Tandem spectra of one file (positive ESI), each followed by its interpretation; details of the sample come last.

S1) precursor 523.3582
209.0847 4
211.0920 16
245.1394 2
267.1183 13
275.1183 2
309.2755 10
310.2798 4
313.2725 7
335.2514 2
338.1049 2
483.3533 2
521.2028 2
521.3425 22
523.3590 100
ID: Best ion formula, uncertain: C28H52NaO7+. A better scan would help confirm this. Retention 541 s.

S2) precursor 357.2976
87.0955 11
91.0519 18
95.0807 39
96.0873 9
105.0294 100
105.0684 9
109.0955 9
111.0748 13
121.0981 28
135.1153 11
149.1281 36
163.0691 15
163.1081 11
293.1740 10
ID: Best ion formula, uncertain: C21H41O4+. A better scan would help confirm this. Much of the strong signal is not assigned to this ion. Retention 502 s.

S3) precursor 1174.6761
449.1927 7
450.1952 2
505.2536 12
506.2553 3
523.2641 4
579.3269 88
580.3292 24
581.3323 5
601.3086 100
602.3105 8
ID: Best ion formula, uncertain: C56H106NO20P2+. This ion alone may not settle the call. Much of the strong signal is not assigned to this ion. Retention 510 s.

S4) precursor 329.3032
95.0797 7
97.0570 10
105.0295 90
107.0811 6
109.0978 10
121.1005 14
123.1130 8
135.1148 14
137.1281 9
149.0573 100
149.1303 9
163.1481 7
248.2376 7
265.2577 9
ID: Fragments with one fitting formula: 121.1005 C9H13+, 107.0811 C3H11N2O2+. Retention 531 s.

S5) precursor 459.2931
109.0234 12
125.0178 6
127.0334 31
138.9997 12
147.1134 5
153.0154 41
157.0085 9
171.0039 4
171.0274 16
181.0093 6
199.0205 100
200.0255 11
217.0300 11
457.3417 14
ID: Best ion formula, uncertain: C24H43O8+. A better scan would help confirm this. Much of the strong signal is not assigned to this ion. Retention 512 s.

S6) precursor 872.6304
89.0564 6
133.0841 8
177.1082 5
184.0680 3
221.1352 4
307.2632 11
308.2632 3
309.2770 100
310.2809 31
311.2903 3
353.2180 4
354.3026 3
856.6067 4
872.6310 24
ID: Likely formula C44H86O15 ([M+NH4]+, ion C44H90NO15+). Estimated probability 0.77. Retention 516 s.
Ranked candidates for C44H86O15 [M+NH4]+: CCCCCCCCC=CCCCCCCCC(=O)OCCOCCOCCOCCOCCOCCOCCOCCOCCOCCOCCOCCOCCO (in silico) 20%; none of these 80%
Annotated peaks: 307.2632 C20H35O2+; 309.2770 C20H37O2+; 872.6310 precursor

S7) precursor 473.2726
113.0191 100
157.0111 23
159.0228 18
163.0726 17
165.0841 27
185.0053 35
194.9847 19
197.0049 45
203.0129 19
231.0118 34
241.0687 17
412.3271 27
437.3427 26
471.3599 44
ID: Best ion formula, uncertain: C24H41O9+. This ion alone may not settle the call. Much of the strong signal is not assigned to this ion. Retention 500 s.

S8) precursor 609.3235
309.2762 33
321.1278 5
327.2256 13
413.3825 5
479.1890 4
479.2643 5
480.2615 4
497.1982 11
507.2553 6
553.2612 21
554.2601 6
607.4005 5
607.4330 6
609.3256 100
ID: Precursor loses C4H8 to 553.2612. Retention 537 s.

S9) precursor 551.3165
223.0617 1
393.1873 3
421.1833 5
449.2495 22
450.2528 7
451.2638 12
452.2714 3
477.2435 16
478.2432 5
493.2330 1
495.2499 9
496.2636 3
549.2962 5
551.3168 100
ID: Likely formula C28H48O9 ([M+Na]+, ion C28H48NaO9+). This ion alone may not settle the call. Estimated probability 0.76. Retention 522 s.
Annotated peaks: 393.1873 C19H30NaO7+; 421.1833 C20H30NaO8+; 449.2495 C23H38NaO7+; 451.2638 C23H40NaO7+; 477.2435 C24H38NaO8+ (C4H10O lost); 496.2636 C24H41NaO9+•; 551.3168 precursor

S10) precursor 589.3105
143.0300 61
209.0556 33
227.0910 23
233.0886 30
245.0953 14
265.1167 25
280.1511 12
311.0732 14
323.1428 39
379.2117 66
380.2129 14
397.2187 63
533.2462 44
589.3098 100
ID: Precursor loses C4H8 to 533.2462. Ranked ion formulas (unconfirmed): C31H45N2O9+, score 0.14. Retention 518 s.

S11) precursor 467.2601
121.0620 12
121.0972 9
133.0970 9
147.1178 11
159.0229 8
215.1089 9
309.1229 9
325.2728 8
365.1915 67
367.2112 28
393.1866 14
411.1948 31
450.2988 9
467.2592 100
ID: Best ion formula, uncertain: C23H40NaO8+. Estimated probability 0.59. Retention 513 s.
Annotated peaks: 121.0620 C6H10NaO+; 325.2728 C20H37O3+; 365.1915 C18H30NaO6+; 367.2112 C20H31O6+; 393.1866 C19H30NaO7+ (C4H10O lost); 467.2592 precursor

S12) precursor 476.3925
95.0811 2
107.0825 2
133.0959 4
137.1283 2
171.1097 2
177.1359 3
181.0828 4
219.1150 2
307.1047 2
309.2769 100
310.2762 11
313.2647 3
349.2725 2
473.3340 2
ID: Likely formula C26H50O6 ([M+NH4]+, ion C26H54NO6+). Much of the strong signal is not assigned to this ion. Retention 537 s.

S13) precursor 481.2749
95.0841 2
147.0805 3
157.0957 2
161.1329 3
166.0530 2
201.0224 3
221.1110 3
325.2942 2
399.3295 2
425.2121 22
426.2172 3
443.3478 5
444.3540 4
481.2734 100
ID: Likely formula C24H42O8 ([M+Na]+, ion C24H42NaO8+). This ion alone may not settle the call. Estimated probability 0.89. Retention 511 s.
Annotated peaks: 147.0805 C10H11O+; 161.1329 C12H17+; 425.2121 C20H34NaO8+ (C4H8 lost); 481.2734 precursor

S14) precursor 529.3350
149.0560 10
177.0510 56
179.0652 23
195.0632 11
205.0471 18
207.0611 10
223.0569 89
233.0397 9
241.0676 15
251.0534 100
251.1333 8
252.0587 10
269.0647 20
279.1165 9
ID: Best ion formula, uncertain: C28H49O9+. This ion alone may not settle the call. Much of the strong signal is not assigned to this ion. Retention 524 s.

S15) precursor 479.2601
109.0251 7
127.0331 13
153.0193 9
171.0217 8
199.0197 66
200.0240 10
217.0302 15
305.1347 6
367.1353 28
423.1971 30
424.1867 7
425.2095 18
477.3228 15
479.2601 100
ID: Best ion formula, uncertain: C24H40NaO8+. Estimated probability 0.69. Retention 516 s.
Annotated peaks: 109.0251 C4H6NaO2+; 199.0197 C6H8NaO6+; 217.0302 C6H10NaO7+; 305.1347 C15H22NaO5+; 367.1353 C16H24NaO8+; 423.1971 C20H32NaO8+ (C4H8 lost); 479.2601 precursor

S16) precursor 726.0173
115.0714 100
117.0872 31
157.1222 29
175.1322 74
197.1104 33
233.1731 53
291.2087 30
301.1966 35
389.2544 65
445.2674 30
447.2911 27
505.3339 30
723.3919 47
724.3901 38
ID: Fragments with one fitting formula: 157.1222 C9H17O2+. Retention 555 s.

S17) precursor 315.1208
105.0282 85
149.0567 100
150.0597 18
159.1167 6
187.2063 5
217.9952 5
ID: The ion is C18H19O5+. A better scan would help confirm this. Much of the strong signal is not assigned to this ion. Retention 525 s.

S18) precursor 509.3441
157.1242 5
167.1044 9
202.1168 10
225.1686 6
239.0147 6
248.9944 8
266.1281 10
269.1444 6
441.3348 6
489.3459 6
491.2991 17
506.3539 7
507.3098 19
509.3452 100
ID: Best ion formula, uncertain: C27H50NaO7+. This ion alone may not settle the call. Retention 533 s.

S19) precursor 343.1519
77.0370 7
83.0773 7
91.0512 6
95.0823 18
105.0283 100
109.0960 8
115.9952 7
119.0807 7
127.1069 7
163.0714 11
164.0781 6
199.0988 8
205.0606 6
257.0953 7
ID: Best ion formula, uncertain: C20H23O5+. Much of the strong signal is not assigned to this ion. Retention 538 s.

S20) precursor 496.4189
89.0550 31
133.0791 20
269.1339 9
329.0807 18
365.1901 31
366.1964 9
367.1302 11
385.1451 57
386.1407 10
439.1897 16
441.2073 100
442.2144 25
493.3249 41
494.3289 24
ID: Best ion formula, uncertain: C26H58NO7+. A better scan would help confirm this. Much of the strong signal is not assigned to this ion. Retention 503 s.

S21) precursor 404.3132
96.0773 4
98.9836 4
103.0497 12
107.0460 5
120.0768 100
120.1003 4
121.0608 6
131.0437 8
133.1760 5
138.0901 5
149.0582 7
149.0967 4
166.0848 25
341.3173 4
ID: [M+H]+ of C25H41NO3; a weak lead is Phe-C16:0, CCCCCCCCCCCCCCCC(=O)NC(Cc1ccccc1)C(=O)O or something close to it. Estimated probability 0.58. Retention 524 s.
Ranked candidates for C25H41NO3 [M+H]+: Phe-C16:0, CCCCCCCCCCCCCCCC(=O)NC(Cc1ccccc1)C(=O)O 43%; PABA-C18:0, CCCCCCCCCCCCCCCCCC(=O)Nc1ccc(C(=O)O)cc1 19%; none of these 38%
Annotated peaks: 138.0901 C8H12NO+; 166.0848 C9H12NO2+

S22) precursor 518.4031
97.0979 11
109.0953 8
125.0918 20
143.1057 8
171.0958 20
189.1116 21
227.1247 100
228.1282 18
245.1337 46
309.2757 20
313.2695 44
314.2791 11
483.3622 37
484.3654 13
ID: Best ion formula, uncertain: C28H56NO7+. A better scan would help confirm this. Much of the strong signal is not assigned to this ion. Retention 542 s.

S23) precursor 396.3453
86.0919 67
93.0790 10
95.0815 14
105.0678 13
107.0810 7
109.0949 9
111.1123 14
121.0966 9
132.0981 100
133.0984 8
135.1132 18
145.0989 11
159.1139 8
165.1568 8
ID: The ion is C24H46NO3+. Much of the strong signal is not assigned to this ion. Retention 532 s.

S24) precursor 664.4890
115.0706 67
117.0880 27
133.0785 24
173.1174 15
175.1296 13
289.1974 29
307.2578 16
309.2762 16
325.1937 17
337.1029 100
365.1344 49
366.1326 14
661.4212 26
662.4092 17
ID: Best ion formula, uncertain: C35H71NO8P+. A better scan would help confirm this. Retention 529 s.

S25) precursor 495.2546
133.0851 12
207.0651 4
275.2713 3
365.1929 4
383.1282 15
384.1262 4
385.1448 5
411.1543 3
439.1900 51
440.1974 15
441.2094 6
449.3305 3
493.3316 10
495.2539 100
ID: Best ion formula, uncertain: C24H40NaO9+. This ion alone may not settle the call. Retention 500 s.

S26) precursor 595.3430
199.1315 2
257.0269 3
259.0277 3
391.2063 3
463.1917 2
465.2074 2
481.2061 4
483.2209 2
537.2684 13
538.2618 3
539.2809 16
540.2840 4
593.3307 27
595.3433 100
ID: Best ion formula, uncertain: C30H52NaO10+. Retention 549 s.

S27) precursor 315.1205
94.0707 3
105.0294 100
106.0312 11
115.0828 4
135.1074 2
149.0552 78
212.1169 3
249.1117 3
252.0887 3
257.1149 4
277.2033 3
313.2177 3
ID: The ion is C18H19O5+. A better scan would help confirm this. Much of the strong signal is not assigned to this ion. Retention 499 s.

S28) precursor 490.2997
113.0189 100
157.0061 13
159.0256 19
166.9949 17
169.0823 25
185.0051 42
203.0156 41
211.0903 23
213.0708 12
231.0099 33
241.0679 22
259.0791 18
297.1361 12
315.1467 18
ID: Best ion formula, uncertain: C24H44NO9+. A better scan would help confirm this. Much of the strong signal is not assigned to this ion. Retention 499 s.

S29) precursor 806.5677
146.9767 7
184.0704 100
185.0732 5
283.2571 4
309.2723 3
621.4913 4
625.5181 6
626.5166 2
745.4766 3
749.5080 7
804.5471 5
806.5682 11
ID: The ion is C46H81NO8P+. A better scan would help confirm this. Retention 544 s.

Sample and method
Species: Homo sapiens
Acquired on: maXis
Study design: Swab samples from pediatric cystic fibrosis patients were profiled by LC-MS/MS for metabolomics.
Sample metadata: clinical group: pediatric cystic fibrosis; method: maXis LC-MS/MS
Dataset: Pediatric CF samples
